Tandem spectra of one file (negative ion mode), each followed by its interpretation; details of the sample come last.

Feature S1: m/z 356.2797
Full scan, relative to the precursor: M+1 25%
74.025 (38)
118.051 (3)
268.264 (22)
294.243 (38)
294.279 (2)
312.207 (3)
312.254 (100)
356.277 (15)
[M-H]- of C20H39NO4; probably Thr-C16:0, CCCCCCCCCCCCCCCC(=O)NC(C(=O)O)C(C)O or a near isomer. Likely class: Carboxylic acids and derivatives. Retention time: 6.3 min. Collision energy 30.
Peak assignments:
  74.025 C2H4NO2-
  268.264 C17H34NO-
  294.243 C18H32NO2-
  312.254 C18H34NO3-
  356.277 precursor
Candidates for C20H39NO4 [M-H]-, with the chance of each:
  Thr-C16:0, CCCCCCCCCCCCCCCC(=O)NC(C(=O)O)C(C)O: 0.82
  none of these: 0.18

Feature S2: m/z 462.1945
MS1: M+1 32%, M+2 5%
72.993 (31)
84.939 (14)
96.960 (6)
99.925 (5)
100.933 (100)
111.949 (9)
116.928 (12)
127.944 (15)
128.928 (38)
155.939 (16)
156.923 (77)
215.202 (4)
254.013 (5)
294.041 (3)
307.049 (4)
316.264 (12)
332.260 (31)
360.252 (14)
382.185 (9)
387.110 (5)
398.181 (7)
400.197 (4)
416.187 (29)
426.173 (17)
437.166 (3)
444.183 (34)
Losses from the precursor: H2O to 444.183, 2 H2O to 426.173. Retention time: 6.3 min. Collision energy 30.

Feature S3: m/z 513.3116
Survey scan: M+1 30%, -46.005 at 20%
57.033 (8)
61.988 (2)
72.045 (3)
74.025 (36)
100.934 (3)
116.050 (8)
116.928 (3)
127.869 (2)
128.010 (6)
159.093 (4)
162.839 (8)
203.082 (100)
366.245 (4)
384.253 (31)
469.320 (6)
Tentative composition C33H41N2O3-. Likely class: Carboxylic acids and derivatives. Retention time: 6.3 min. Collision energy 30.
Peak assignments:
  74.025 C2H4NO2-
  116.050 C8H6N-
  203.082 C11H11N2O2-
  384.253 C24H34NO3-

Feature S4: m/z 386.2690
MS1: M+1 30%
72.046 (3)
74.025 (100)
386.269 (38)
Tentatively the lipid FA 22:5 amide of glycine (C24H37NO3, [M-H]-). Retention time: 6.2 min. Collision energy 30.
Peak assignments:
  74.025 C2H4NO2-
  386.269 precursor

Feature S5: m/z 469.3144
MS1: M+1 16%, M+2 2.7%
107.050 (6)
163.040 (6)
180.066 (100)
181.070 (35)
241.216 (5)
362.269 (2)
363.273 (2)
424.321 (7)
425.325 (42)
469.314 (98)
Ion C29H42NO4-, likely [M-H]- of C29H43NO4; structure open. Likely class: Carboxylic acids and derivatives. What was isolated is the M+1 isotope of that ion. Retention time: 6.2 min. Collision energy 30.

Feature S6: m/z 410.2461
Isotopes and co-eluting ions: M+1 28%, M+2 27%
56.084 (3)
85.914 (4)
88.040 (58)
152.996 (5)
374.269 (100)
Tentative composition C23H37ClNO3-. Retention time: 6.3 min. Collision energy 30.
Peak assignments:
  88.040 C3H6NO2-
  374.269 C23H36NO3-

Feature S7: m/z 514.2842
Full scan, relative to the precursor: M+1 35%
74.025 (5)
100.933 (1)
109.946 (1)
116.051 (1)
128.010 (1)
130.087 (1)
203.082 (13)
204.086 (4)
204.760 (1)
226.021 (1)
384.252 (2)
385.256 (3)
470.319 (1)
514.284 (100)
No annotation. Retention time: 6.3 min. Collision energy 30.

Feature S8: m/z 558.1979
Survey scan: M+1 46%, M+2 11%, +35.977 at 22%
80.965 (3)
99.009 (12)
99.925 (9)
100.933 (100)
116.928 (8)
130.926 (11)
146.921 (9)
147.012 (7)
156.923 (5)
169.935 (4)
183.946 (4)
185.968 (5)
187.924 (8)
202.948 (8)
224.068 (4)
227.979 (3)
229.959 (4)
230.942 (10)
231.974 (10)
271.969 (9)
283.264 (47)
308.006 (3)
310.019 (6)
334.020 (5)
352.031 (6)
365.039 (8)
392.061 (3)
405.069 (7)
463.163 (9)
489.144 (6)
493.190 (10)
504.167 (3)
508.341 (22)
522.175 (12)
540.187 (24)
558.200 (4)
Losses from the precursor: H2O to 540.187. Retention time: 6.3 min. Collision energy 30.

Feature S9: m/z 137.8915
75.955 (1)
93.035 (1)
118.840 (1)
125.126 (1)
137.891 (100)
Likely inorganic or metal-containing ion. This scan alone may not settle the call. Retention time: 6.4 min. Collision energy 30.

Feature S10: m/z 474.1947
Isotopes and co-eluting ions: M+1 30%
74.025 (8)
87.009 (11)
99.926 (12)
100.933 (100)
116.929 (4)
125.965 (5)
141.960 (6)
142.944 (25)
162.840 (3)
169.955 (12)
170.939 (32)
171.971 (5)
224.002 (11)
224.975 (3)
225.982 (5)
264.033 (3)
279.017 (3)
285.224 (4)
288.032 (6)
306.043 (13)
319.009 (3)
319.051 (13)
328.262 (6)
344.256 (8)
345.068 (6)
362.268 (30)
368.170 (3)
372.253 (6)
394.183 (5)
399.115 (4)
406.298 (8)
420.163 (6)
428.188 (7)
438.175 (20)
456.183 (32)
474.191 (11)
Losses from the precursor: H2O to 456.183. Retention time: 6.2 min. Collision energy 30.

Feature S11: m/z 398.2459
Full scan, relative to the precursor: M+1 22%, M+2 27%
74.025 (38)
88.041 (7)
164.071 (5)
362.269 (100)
Tentative composition C22H37ClNO3-. Retention time: 6.3 min. Collision energy 30.
Peak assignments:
  74.025 C2H4NO2-
  88.041 C3H6NO2-
  164.071 C9H10NO2-
  362.269 C22H36NO3-

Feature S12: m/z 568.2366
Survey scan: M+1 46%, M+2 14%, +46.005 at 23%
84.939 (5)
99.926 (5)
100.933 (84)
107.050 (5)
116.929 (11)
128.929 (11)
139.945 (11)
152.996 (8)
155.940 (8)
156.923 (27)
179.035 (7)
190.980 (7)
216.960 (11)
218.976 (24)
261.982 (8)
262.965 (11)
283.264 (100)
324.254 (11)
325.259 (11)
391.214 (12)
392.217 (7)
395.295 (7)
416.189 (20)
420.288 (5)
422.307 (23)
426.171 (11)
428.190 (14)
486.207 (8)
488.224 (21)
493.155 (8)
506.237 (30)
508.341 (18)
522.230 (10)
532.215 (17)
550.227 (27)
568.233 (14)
Losses from the precursor: H2O to 550.227, 2 H2O to 532.215. Retention time: 6.2 min. Collision energy 30.

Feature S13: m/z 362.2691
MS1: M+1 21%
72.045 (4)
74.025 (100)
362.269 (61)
Tentatively the lipid FA 20:3 amide of glycine (C22H37NO3, [M-H]-). Retention time: 6.3 min. Collision energy 30.
Peak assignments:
  72.045 C3H6NO-
  74.025 C2H4NO2-
  362.269 precursor

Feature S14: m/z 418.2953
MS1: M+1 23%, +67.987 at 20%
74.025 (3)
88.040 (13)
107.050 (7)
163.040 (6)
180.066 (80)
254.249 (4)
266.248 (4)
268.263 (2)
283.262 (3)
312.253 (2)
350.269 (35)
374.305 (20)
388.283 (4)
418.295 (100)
[M-H]- of C25H41NO4; probably Tyr-C16:0, CCCCCCCCCCCCCCCC(=O)NC(Cc1ccc(O)cc1)C(=O)O or a near isomer. Likely class: Carboxylic acids and derivatives. Retention time: 6.3 min. Collision energy 30.
Peak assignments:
  88.040 C3H6NO2-
  107.050 C7H7O-
  163.040 C9H7O3-
  180.066 C9H10NO3-
  254.249 C16H32NO-
  266.248 C17H32NO-
  350.269 C21H36NO3-
  374.305 C24H40NO2-
  418.295 precursor
Candidates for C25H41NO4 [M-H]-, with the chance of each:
  Tyr-C16:0, CCCCCCCCCCCCCCCC(=O)NC(Cc1ccc(O)cc1)C(=O)O: 0.82
  none of these: 0.18

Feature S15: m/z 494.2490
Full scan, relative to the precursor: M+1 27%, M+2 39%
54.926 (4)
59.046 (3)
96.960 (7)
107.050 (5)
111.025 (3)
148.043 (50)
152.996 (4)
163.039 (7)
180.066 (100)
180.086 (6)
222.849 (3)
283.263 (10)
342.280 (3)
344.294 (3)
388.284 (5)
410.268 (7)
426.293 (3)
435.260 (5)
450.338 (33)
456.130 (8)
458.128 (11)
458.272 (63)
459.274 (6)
Ion C27H41ClNO3S-, likely [M+Cl]- of C27H41NO3S; structure open. Likely class: Carboxylic acids and derivatives. This ion alone may not settle the call. Retention time: 6.4 min. Collision energy 30.
Peak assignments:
  107.050 C7H7O-
  148.043 C5H10NO2S-
  163.039 C9H7O3-
  180.066 C9H10NO3-
  388.284 C24H38NO3-
  410.268 C26H36NO3-
  458.272 C27H40NO3S-

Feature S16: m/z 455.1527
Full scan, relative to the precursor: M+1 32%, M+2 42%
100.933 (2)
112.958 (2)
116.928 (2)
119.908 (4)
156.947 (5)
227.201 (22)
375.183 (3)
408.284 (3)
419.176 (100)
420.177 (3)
Losses from the precursor: HCl to 419.176. Candidate ion formulas, none certain: C15H32ClO13- 0.29. Retention time: 6.2 min. Collision energy 30.

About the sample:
Species: Mus musculus
Mass spectrometer: Thermo Orbitrap Exploris 120
Strain: C57BL/6J
Time: 8 weeks
Material: ileal contents
Extract: 80% methanol-water
Treatment: saline control (gavage)
Dose: 0 mg/kg
Title: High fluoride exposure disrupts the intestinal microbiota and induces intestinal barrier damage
